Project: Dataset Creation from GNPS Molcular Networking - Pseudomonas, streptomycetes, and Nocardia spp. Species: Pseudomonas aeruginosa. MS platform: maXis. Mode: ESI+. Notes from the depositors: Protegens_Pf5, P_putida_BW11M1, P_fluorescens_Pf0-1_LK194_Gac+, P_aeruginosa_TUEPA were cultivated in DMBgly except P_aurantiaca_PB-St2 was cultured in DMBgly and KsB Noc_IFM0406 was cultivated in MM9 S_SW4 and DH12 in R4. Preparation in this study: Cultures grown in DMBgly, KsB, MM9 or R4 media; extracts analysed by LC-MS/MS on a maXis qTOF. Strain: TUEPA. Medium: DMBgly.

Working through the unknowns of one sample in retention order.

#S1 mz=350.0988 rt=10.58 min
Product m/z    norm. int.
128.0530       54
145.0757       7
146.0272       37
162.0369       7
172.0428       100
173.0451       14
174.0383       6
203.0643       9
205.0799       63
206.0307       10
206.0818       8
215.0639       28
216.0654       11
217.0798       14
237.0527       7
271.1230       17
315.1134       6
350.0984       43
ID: Tentative composition C16H20N3O2S2+. (p = 0.53).
Peaks:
- 350.0984: precursor
- 217.0798: C12H13N2S+
- 215.0639: C12H11N2S+
- 206.0307: C7H12NO2S2+
- 205.0799: C11H13N2S+
- 203.0643: C11H11N2S+
- 174.0383: C10H8NS+
- 172.0428: C7H10NO2S+
- 162.0369: C9H8NS+
- 146.0272: C5H8NO2S+
- 145.0757: C9H9N2+
- 128.0530: C6H10NS+

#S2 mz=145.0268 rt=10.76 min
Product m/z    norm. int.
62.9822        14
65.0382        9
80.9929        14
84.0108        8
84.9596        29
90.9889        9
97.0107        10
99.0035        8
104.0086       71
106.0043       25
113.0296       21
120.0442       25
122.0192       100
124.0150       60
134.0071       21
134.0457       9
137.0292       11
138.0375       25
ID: Low-mass fragments fit 65.0382 C5H5+. No formula scored well. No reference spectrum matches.

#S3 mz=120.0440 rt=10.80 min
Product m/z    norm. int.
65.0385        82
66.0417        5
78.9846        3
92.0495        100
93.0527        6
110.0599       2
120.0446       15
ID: Likely 2-Aminobenzoic acid, Nc1ccccc1C(=O)O or a close isomer (C7H7NO2, [M+H-H2O]+). (p = 0.75).
Possible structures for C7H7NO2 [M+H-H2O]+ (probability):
- 0.24 2-Aminobenzoic acid, Nc1ccccc1C(=O)O
- 0.76 not listed
Peaks:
- 120.0446: precursor
- 92.0495: C6H6N+
- 65.0385: C5H5+

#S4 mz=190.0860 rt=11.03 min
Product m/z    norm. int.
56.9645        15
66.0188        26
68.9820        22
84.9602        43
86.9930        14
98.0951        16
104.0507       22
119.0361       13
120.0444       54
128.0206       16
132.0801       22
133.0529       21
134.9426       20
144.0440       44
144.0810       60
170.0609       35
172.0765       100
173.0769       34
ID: Ion C11H12NO2+, likely [M+H]+ of C11H11NO2; structure open.

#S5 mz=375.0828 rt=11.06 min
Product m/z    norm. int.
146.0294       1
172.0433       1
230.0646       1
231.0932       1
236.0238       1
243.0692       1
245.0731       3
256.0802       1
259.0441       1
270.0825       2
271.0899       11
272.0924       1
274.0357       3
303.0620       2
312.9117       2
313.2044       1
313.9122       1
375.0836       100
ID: Tentative composition C18H19N2O3S2+. (p = 0.58).
Possible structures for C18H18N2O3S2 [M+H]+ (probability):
- 0.20 COC(=O)CSCc1nc2sc(C)c(-c3ccc(C)cc3)c2c(=O)[nH]1
- 0.80 not listed
Peaks:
- 375.0836: precursor
- 303.0620: C15H15N2OS2+
- 274.0357: C14H12NOS2+
- 271.0899: C15H15N2OS+
- 270.0825: C15H14N2OS+•
- 256.0802: C15H14NOS+
- 230.0646: C13H12NOS+
- 172.0433: C7H10NO2S+

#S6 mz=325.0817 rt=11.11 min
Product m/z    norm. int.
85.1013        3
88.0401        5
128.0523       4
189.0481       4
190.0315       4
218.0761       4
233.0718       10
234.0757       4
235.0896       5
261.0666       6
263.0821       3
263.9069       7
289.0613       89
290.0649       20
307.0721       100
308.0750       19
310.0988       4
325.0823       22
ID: Precursor loses H2O to 307.0721, 2 H2O to 289.0613. Formula candidates: C17H13N2O5+ 0.76. The first would be C17H12N2O5 as [M+H]+. Assuming C17H13N2O5+: assigned ions: 307.0721 C17H11N2O4+, 289.0613 C17H9N2O3+, 261.0666 C16H9N2O2+, 233.0718 C15H9N2O+, 88.0401 C3H6NO2+. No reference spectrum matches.

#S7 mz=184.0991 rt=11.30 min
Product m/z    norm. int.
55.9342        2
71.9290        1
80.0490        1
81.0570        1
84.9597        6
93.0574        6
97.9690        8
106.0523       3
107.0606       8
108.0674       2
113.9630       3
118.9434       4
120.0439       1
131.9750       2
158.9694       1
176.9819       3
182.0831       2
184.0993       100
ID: Precursor loses C6H6 to 106.0523. Low-mass fragments fit 107.0606 C6H7N2+. No formula scored well. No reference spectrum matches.

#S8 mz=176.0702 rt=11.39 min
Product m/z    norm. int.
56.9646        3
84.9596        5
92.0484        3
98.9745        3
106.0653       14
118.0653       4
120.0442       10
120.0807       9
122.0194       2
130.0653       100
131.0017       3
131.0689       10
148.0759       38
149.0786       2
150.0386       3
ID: Ion C10H10NO2+, likely [M+H]+ of C10H9NO2; structure open. This scan alone may not settle the call. (p = 0.77).
Peaks:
- 148.0759: C9H10NO+
- 130.0653: C9H8N+
- 120.0807: C8H10N+
- 120.0442: C7H6NO+
- 106.0653: C7H8N+
